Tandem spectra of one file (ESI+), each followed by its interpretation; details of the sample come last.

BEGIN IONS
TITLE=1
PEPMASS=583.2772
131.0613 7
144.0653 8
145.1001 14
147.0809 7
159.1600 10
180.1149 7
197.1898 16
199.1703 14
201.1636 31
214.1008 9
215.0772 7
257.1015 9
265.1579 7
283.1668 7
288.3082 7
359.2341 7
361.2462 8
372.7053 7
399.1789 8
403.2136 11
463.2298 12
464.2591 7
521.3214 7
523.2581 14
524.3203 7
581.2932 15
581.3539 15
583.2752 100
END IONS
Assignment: Ion formula probably C29H43O12+. This scan alone may not settle the call. Observed at 5.8 min.

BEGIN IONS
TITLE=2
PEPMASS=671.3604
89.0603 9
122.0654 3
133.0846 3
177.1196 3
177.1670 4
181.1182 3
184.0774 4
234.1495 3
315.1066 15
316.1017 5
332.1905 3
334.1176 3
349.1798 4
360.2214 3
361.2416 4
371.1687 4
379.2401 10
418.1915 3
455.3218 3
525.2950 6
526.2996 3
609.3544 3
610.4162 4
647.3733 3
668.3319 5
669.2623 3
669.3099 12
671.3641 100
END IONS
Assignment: Composition C32H56NaO13+; not identified further. This ion alone may not settle the call. Observed at 5.8 min.

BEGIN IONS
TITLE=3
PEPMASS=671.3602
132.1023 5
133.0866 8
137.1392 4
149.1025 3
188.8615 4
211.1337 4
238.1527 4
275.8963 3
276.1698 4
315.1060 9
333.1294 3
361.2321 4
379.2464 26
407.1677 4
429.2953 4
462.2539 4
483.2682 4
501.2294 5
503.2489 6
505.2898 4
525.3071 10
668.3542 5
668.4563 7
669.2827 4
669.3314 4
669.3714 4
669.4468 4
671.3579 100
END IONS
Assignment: Composition C32H56NaO13+; not identified further. This ion alone may not settle the call. Observed at 5.8 min.

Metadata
Organism or sample type: Homo sapiens
Instrument: maXis
Study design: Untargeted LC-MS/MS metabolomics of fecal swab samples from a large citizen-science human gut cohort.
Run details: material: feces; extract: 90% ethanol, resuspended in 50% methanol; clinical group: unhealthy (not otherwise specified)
Project: AmericanGut3K dataset
Repository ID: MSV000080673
